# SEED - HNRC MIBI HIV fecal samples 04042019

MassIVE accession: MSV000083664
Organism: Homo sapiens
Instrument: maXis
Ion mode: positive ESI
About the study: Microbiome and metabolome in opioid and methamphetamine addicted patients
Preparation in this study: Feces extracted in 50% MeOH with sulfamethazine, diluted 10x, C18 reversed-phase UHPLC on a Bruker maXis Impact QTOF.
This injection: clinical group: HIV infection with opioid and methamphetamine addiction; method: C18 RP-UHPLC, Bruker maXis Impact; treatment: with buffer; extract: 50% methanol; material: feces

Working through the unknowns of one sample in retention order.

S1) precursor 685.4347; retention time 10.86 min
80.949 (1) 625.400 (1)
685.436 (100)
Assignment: The ion is C42H63NaO4P+. Another ion of the same compound would help confirm this.

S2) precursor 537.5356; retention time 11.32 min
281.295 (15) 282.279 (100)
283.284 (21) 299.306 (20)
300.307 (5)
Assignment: [M+H]+ of C34H68N2O2; a weak lead is N-[2-(hexadecanoylamino)ethyl]hexadecanamide, CCCCCCCCCCCCCCCC(=O)NCCNC(=O)CCCCCCCCCCCCCCC or something close to it. Estimated probability 0.68.
Peak formulas, by exact mass: 281.295 = C18H37N2+; 282.279 = C18H36NO+; 299.306 = C18H39N2O+
Structure candidates for C34H68N2O2 [M+H]+, most likely first: N-[2-(hexadecanoylamino)ethyl]hexadecanamide, CCCCCCCCCCCCCCCC(=O)NCCNC(=O)CCCCCCCCCCCCCCC (0.68); something else (0.32)

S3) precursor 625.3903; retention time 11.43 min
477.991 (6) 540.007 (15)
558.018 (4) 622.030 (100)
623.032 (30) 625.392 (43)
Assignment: The ion is C32H58NaO10+. Another ion of the same compound would help confirm this. Much of the strong signal is not assigned to this ion.

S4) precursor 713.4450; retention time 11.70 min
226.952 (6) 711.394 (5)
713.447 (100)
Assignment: Tentative composition C36H66NaO12+. Another ion of the same compound would help confirm this.

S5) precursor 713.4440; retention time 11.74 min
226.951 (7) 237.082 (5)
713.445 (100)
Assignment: Tentative composition C36H66NaO12+. Another ion of the same compound would help confirm this.

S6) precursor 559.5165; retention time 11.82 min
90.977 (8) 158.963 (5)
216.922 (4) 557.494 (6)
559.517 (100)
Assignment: Likely inorganic or metal-containing ion. Estimated probability 0.65.

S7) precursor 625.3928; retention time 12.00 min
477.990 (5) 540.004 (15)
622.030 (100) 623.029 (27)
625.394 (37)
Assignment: The ion is C32H58NaO10+. Another ion of the same compound would help confirm this. Much of the strong signal is not assigned to this ion.

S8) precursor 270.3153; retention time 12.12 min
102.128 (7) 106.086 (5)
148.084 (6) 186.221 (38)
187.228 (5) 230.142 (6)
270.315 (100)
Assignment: The ion is C18H40N+. A better scan would help confirm this. Estimated probability 0.98.
Peak formulas, by exact mass: 102.128 = C6H16N+; 186.221 = C12H28N+; 270.315 = C18H40N+ precursor

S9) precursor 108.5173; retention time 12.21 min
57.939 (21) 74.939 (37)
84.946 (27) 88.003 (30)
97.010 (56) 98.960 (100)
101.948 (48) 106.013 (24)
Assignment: Likely inorganic or metal-containing ion. Estimated probability 0.80.

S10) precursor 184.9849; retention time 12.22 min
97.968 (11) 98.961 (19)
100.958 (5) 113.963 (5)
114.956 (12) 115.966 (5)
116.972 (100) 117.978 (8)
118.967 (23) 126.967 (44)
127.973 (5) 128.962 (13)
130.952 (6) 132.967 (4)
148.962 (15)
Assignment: Likely inorganic or metal-containing ion. Estimated probability 0.80.

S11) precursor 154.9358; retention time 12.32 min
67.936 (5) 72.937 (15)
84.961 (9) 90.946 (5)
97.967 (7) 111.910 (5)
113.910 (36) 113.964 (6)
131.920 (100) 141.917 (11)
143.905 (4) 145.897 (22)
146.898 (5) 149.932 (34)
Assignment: Likely inorganic or metal-containing ion. Estimated probability 0.80.

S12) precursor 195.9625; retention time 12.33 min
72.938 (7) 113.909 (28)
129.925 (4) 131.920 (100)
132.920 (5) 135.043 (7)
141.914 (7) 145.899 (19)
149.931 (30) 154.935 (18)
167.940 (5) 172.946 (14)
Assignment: Likely inorganic or metal-containing ion. Estimated probability 0.80.

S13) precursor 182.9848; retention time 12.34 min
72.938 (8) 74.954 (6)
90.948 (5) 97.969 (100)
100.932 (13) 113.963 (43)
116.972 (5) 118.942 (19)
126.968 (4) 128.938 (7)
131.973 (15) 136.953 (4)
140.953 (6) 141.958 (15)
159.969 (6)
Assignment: Likely inorganic or metal-containing ion. Estimated probability 0.80.
